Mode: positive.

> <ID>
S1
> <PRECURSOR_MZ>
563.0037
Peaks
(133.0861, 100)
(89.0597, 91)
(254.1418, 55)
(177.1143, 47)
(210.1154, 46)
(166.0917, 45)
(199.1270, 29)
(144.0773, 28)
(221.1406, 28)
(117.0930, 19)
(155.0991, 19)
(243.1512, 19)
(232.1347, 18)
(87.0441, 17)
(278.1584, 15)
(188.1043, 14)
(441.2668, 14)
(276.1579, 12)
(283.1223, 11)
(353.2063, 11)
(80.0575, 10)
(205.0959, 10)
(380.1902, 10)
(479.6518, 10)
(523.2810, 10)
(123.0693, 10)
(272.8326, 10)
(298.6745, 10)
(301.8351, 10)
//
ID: Small ions: 89.0597 C4H9O2+, 87.0441 C4H7O2+. Commonly read as 89.0597 (polyethylene glycol unit), though other structures fit. No formula scored well. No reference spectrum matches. tR 3.8 min.

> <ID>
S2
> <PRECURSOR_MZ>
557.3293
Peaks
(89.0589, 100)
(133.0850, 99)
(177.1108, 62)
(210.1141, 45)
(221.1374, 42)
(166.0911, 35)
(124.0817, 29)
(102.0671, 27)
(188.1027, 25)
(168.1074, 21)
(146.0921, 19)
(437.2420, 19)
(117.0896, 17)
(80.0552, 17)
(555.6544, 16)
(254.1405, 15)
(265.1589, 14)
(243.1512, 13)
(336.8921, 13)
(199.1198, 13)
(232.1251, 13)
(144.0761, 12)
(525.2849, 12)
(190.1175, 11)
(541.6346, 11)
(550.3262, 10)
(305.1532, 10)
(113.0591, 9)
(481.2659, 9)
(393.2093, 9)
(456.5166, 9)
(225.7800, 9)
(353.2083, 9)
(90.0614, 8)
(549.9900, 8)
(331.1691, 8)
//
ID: Small ions: 146.0921 C5H12N3O2+, 144.0761 C5H10N3O2+, 133.0850 C6H13O3+, 113.0591 C6H9O2+, 89.0589 C4H9O2+. Commonly read as 133.0850 (polyethylene glycol unit), 89.0589 (polyethylene glycol unit), though other structures fit. No formula scored well. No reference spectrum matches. tR 3.9 min.

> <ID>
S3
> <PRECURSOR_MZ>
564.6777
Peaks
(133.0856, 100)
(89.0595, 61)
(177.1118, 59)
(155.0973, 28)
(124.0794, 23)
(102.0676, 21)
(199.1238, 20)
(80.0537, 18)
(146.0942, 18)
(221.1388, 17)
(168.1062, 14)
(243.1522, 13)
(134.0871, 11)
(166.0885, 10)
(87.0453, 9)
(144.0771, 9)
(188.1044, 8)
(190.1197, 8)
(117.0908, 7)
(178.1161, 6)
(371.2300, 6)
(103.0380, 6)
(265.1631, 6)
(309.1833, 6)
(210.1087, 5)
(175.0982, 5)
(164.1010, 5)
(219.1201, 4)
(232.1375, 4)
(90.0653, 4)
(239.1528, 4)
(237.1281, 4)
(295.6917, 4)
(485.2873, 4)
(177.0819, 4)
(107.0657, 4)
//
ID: Small ions: 133.0856 C6H13O3+, 117.0908 C6H13O2+, 103.0380 C4H7O3+, 89.0595 C4H9O2+. Commonly read as 133.0856 (polyethylene glycol unit), 89.0595 (polyethylene glycol unit), though other structures fit. No formula scored well. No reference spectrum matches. tR 3.9 min.

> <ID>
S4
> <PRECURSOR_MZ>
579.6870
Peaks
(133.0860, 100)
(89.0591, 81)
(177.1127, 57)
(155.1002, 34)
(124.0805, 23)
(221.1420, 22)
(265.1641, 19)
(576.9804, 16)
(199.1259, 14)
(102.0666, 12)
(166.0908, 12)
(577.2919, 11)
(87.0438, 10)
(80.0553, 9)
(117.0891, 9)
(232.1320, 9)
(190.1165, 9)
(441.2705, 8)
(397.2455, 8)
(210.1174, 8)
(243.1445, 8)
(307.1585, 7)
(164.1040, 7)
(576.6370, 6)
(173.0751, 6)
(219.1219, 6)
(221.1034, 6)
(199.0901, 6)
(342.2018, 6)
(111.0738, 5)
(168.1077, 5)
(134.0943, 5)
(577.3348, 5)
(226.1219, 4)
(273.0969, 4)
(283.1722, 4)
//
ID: Small ions: 89.0591 C4H9O2+, 87.0438 C4H7O2+. Commonly read as 89.0591 (polyethylene glycol unit), though other structures fit. No formula scored well. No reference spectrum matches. tR 3.9 min.

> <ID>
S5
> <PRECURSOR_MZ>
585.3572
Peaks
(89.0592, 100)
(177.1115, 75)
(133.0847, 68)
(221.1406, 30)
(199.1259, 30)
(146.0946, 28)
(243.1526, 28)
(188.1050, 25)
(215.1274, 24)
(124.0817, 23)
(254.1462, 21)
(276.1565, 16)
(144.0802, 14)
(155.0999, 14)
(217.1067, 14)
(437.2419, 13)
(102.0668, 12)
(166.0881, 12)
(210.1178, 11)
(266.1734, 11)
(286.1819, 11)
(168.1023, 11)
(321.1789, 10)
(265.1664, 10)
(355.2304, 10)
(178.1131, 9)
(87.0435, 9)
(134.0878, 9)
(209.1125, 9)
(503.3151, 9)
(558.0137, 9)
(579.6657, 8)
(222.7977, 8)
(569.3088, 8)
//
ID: Small ions: 144.0802 C10H10N+, 89.0592 C4H9O2+, 87.0435 C4H7O2+. Commonly read as 89.0592 (polyethylene glycol unit), though other structures fit. No formula scored well. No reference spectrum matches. tR 3.9 min.

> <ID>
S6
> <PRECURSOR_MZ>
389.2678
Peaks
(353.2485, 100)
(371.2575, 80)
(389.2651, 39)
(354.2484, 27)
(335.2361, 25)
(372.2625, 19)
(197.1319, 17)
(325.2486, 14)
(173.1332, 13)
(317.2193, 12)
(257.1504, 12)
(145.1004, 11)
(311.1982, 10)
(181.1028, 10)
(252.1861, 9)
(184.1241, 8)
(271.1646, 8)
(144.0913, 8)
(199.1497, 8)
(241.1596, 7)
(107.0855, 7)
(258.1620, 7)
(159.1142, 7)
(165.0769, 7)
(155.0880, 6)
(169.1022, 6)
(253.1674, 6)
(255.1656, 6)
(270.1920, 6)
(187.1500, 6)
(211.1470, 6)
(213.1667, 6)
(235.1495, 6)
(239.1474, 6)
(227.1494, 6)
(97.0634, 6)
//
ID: Ion formula C24H37O4+; adduct and structure open. Possibly formed in the source. tR 3.9 min.

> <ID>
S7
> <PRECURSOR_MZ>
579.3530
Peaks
(89.0599, 100)
(133.0854, 88)
(177.1113, 84)
(221.1370, 51)
(199.1277, 32)
(124.0797, 28)
(146.0952, 21)
(87.0445, 21) (C4H7O2+)
(265.1633, 14) (C12H25O6+)
(155.0959, 13)
(102.0672, 13)
(80.0539, 12)
(232.1334, 12)
(463.2412, 10)
(284.1877, 10)
(144.0804, 10)
(309.1869, 10)
(107.0699, 10) (C4H11O3+)
(235.8170, 10)
(223.7688, 9)
(131.0744, 9)
(132.9422, 8)
(164.1008, 8)
(460.2876, 8)
(332.1995, 8)
(159.0973, 8)
(363.1707, 8)
(529.5729, 8)
(560.3833, 8)
(577.2811, 8)
(190.1116, 7)
(121.0231, 7)
(348.9693, 7)
(181.0888, 7)
(237.1363, 7)
(305.1522, 7) (C21H21O2+)
//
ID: Best ion formula, uncertain: C32H51O9+. A better scan would help confirm this. (p = 0.86). tR 3.9 min.

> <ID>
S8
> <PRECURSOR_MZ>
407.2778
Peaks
(389.2668, 100) (C24H37O4+)
(353.2463, 62) (C24H33O2+)
(371.2590, 56)
(407.2760, 27) (precursor)
(325.2510, 22) (C23H33O+)
(213.1646, 19)
(390.2690, 19)
(307.2423, 19)
(335.2354, 16) (C24H31O+)
(372.2604, 13)
(341.2479, 11)
(243.1385, 10)
(387.2514, 10)
(183.1168, 10) (C14H15+)
(225.1581, 9)
(147.1155, 8) (C11H15+)
(354.2498, 8)
(131.0844, 8) (C10H11+)
(253.1591, 8)
(333.2145, 8)
(323.2392, 7)
(336.2420, 7)
(143.0853, 7) (C11H11+)
(295.2044, 7) (C21H27O+)
(239.1834, 7)
(161.1328, 7) (C12H17+)
(159.1150, 7)
(171.1168, 7) (C13H15+)
(197.1320, 6) (C15H17+)
(199.1394, 6)
(145.1008, 6) (C11H13+)
(273.1867, 6)
(165.1314, 6)
(169.0996, 6) (C13H13+)
(351.2299, 6)
(172.1156, 6)
//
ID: Ion formula C24H39O5+; adduct and structure open. Likely class: Steroids and steroid derivatives. A better scan would help confirm this. (p = 0.97). tR 3.9 min.
Possible structures for C24H38O5 [M+H]+ (probability): 3-alpha-7-beta-12-keto, CC(CCC(=O)O)C1CCC2C3C(O)CC4CC(O)CCC4(C)C3CC(=O)C12C: 0.09; 7-Ketodeoxycholic acid, CC(CCC(=O)O)C1CCC2C3C(=O)CC4CC(O)CCC4(C)C3CC(O)C12C: 0.03; something else: 0.88

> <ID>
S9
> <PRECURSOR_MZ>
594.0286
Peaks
(133.0849, 100)
(89.0597, 75)
(177.1110, 71)
(155.0992, 41)
(199.1239, 34)
(221.1367, 33)
(124.0806, 29)
(146.0928, 20)
(102.0662, 18) (C3H8N3O+)
(80.0550, 13)
(431.2476, 13)
(87.0437, 12) (C4H7O2+)
(493.1938, 10)
(530.2266, 9)
(175.1012, 8)
(511.2020, 8)
(243.1509, 8)
(166.0933, 8)
(178.1193, 7)
(131.0727, 7)
(309.1907, 7)
(413.2389, 7)
(591.3389, 7)
(529.2109, 6)
(168.1084, 6)
(212.1338, 6)
(287.1755, 6)
(432.2536, 6)
(415.2529, 6)
(310.2057, 6)
(107.0685, 5)
(309.1300, 5)
(126.0241, 5)
(154.0882, 5)
(188.0968, 4)
(210.1145, 4)
//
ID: Best ion formula, uncertain: C25H20BrF3N3O4S+. Another ion of the same compound would help confirm this. (p = 0.55). tR 3.9 min.

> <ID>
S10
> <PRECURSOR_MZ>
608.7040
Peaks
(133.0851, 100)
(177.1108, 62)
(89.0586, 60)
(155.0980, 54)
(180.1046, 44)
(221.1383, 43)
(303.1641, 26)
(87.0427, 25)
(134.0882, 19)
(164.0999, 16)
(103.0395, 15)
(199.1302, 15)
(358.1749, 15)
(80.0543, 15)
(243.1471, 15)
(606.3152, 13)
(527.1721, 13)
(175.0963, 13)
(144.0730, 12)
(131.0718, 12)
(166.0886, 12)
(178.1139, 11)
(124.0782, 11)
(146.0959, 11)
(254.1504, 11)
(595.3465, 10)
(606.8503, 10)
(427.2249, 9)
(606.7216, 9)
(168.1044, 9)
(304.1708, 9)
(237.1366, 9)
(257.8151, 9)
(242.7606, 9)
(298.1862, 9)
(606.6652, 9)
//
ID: Small ions: 146.0959 C10H12N+, 133.0851 C6H13O3+. Commonly read as 133.0851 (polyethylene glycol unit), though other structures fit. No formula scored well. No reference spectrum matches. tR 3.9 min.

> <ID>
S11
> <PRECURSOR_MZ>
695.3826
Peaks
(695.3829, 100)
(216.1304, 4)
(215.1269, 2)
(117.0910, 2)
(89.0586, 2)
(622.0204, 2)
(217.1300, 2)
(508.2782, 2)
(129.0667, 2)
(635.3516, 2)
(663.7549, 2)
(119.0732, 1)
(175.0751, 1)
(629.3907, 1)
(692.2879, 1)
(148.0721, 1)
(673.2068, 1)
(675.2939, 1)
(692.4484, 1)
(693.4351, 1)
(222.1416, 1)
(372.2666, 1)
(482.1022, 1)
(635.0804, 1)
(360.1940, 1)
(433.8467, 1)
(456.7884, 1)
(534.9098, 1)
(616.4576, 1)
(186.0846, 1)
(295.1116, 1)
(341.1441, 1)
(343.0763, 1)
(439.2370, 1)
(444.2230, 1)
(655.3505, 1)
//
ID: Best ion formula, uncertain: C31H60NaO15+. Another ion of the same compound would help confirm this. tR 3.9 min.

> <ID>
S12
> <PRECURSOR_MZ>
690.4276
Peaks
(690.4261, 100) (precursor)
(215.1273, 77) (C11H19O4+)
(216.1255, 21)
(89.0602, 20) (C4H9O2+)
(177.1136, 19) (C11H15NO+•)
(673.4101, 17)
(133.0851, 17) (C6H13O3+)
(197.1155, 17) (C11H17O3+)
(259.1569, 15)
(674.4083, 13)
(347.2128, 12)
(190.1353, 11) (C13H18O+•)
(303.1795, 11) (C15H27O6+)
(393.1463, 10)
(688.3618, 10)
(142.1082, 10)
(215.0854, 9) (C17H11+)
(329.1967, 9) (C20H27NO3+•)
(245.1350, 8)
(257.1601, 8)
(260.1143, 8)
(120.8770, 7)
(373.2201, 7) (C19H33O7+)
(487.1828, 7)
(503.1610, 7)
(165.0943, 7)
(417.2350, 7)
(670.2343, 7)
(304.1750, 7) (C14H26NO6+)
(687.2589, 7)
(265.1503, 7)
(283.1874, 7)
(425.1768, 7)
(591.3348, 7) (C29H51O12+)
(573.3508, 6)
(135.1027, 6)
//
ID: Ion formula C31H64NO15+; adduct and structure open. A better scan would help confirm this. (p = 0.91). tR 3.9 min.

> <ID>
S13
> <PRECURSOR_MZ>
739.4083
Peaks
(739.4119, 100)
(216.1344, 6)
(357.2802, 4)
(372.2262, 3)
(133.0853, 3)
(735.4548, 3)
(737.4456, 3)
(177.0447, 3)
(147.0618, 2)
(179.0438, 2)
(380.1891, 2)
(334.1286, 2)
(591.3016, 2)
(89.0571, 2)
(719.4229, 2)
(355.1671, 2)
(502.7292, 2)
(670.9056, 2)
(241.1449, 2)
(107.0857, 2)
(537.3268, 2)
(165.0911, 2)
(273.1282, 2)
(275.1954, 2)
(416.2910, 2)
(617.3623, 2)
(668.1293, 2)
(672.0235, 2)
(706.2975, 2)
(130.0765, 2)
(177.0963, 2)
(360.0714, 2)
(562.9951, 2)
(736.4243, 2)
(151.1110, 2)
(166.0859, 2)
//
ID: Small ions: 166.0859 C9H12NO2+, 151.1110 C10H15O+, 133.0853 C6H13O3+. Commonly read as 133.0853 (polyethylene glycol unit), though other structures fit. No formula scored well. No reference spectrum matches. tR 4.0 min.

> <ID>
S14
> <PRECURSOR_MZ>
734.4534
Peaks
(215.1276, 100) (C11H19O4+)
(734.4594, 50)
(259.1535, 15) (C13H23O5+)
(89.0587, 13) (C4H9O2+)
(303.1776, 13)
(216.1308, 12)
(133.0873, 11)
(618.3933, 6)
(123.0833, 5)
(226.1391, 5)
(304.1816, 5)
(221.1420, 4)
(615.8309, 4)
(201.0381, 4) (C8H9O6+)
(717.4200, 4)
(87.0463, 4)
(263.1227, 4)
(347.2008, 4)
(164.9803, 3)
(263.1474, 3)
(303.7034, 3)
(478.2583, 3)
(488.3118, 3)
(264.0926, 3)
(344.0895, 3)
(124.0820, 3)
(241.1481, 3)
(243.1464, 3)
(97.0627, 3)
(245.1390, 3)
(256.0333, 3)
(328.2394, 3)
(447.1838, 3)
(268.1479, 3)
(426.1725, 3)
(444.2300, 3)
//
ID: Ion C33H68NO16+, likely [M+NH4]+ of C33H64O16; structure open. A better scan would help confirm this. (p = 0.88). tR 4.0 min.
Possible structures for C33H64O16 [M+NH4]+ (probability): O=C(O)CCCCCCCC(=O)OCCOCCOCCOCCOCCOCCOCCOCCOCCOCCOCCOCCO (in silico): 0.16; something else: 0.84

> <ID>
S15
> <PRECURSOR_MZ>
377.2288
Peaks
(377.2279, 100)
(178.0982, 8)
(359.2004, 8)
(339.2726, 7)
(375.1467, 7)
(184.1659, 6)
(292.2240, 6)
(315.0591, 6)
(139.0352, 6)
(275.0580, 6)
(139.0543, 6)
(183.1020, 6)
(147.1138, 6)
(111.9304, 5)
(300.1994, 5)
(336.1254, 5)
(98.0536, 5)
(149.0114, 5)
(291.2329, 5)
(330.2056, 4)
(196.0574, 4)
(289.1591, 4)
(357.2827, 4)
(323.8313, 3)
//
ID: Best ion formula, uncertain: C20H34NaO5+. A better scan would help confirm this. tR 4.0 min.

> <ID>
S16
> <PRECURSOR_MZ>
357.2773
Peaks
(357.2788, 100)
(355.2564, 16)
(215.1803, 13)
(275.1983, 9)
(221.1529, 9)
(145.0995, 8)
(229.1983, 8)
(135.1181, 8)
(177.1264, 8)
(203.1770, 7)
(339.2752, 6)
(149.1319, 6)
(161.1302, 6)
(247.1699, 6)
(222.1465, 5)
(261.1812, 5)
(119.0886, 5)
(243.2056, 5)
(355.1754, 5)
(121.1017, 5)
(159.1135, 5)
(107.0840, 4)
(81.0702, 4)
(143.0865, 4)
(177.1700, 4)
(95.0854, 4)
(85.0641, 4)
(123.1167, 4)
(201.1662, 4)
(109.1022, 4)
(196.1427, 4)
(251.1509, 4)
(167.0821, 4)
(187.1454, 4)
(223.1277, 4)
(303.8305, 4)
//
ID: Best ion formula, uncertain: C24H37O2+. A better scan would help confirm this. tR 4.0 min.

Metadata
Sample origin: Homo sapiens
Mass spectrometer: maXis
Study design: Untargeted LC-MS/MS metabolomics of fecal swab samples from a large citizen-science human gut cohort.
Material: feces
Extract: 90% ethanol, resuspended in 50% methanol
Project: AmericanGut3K dataset
